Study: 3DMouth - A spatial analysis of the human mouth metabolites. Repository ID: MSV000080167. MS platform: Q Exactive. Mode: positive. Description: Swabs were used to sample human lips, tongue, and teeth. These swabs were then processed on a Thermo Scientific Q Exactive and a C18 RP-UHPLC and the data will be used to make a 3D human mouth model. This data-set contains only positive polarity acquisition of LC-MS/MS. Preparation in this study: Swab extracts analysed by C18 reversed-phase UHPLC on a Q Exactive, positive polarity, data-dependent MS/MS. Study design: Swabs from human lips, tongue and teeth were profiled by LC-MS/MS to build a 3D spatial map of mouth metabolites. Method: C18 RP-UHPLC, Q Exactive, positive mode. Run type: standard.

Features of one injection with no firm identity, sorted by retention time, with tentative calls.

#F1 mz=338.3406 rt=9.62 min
81.071		2 "C6H9+"
83.087		2 "C6H11+"
87.045		2
95.087		4 "C7H11+"
97.102		2 "C7H13+"
103.077		2
109.102		2 "C8H13+"
135.119		1
217.110		2
338.341		100 "C22H44NO+ (precursor)"
Annotation: Best ion formula, uncertain: C22H44NO+.

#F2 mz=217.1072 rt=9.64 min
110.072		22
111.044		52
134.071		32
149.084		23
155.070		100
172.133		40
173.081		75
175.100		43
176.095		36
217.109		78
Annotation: No confident formula. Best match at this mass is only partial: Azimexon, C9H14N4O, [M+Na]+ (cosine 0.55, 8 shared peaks).

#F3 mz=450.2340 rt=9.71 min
83.050		5 "C5H7O+"
111.044		11 "C6H7O2+"
155.070		100 "C8H11O3+"
156.074		12
173.081		22 "C8H13O4+"
217.107		19 "C10H17O5+"
389.181		11 "C18H29O9+"
433.207		89 "C20H33O10+"
434.210		22
435.211		4
Annotation: [M+NH4]+ of C20H32O10, probably 1,4,7,14,17,20-hexaoxacyclohexacosane-8,13,21,26-tetrone, O=C1CCCCC(=O)OCCOCCOC(=O)CCCCC(=O)OCCOCCO1. Likely class: Carboxylic acids and derivatives.
Structure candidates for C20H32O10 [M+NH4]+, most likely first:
1,4,7,14,17,20-hexaoxacyclohexacosane-8,13,21,26-tetrone, O=C1CCCCC(=O)OCCOCCOC(=O)CCCCC(=O)OCCOCCO1 74%
something else 26%
